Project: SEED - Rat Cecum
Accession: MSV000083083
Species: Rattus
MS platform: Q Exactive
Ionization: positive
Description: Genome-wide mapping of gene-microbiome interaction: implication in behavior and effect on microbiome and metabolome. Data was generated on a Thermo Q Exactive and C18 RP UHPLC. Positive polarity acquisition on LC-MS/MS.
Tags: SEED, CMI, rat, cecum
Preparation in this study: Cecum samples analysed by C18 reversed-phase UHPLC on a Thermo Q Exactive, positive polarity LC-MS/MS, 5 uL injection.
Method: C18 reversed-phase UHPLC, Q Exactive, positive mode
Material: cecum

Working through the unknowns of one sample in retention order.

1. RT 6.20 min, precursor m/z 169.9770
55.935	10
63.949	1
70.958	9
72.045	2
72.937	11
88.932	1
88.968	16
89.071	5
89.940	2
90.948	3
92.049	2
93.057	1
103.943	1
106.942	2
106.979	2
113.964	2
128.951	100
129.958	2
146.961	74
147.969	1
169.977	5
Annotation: Likely inorganic or metal-containing ion. Confidence 0.80.

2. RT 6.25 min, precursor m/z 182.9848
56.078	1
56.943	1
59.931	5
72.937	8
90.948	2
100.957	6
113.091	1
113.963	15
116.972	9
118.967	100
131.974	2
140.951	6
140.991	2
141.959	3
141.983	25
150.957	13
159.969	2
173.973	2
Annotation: Likely inorganic or metal-containing ion. Confidence 0.80.

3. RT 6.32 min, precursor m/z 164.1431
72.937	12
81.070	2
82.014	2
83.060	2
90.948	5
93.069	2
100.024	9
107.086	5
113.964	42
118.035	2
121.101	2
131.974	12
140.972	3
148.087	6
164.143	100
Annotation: Likely inorganic or metal-containing ion. A better scan would help confirm this. Confidence 0.78.

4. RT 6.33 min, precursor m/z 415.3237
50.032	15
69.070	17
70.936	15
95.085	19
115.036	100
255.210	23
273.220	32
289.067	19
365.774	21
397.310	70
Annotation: Small ions: 95.085 C7H11+, 69.070 C5H9+.

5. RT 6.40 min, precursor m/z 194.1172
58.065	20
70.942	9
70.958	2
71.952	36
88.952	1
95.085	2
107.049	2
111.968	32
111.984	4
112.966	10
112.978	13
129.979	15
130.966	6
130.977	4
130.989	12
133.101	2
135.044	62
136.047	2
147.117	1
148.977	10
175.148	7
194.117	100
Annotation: Ion C11H16NO2+, likely [M]+ of C11H16NO2; structure open.

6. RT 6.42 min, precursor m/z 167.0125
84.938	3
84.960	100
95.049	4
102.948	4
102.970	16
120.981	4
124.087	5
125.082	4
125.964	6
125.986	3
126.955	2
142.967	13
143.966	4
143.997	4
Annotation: Likely inorganic or metal-containing ion. Confidence 0.80.

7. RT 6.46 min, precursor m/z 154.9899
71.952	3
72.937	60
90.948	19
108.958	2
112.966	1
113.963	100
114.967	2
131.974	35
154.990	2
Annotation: Likely inorganic or metal-containing ion. Confidence 0.80.

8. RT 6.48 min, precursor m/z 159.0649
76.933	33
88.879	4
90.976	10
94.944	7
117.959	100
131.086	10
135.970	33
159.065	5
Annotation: Likely inorganic or metal-containing ion. Confidence 0.80.
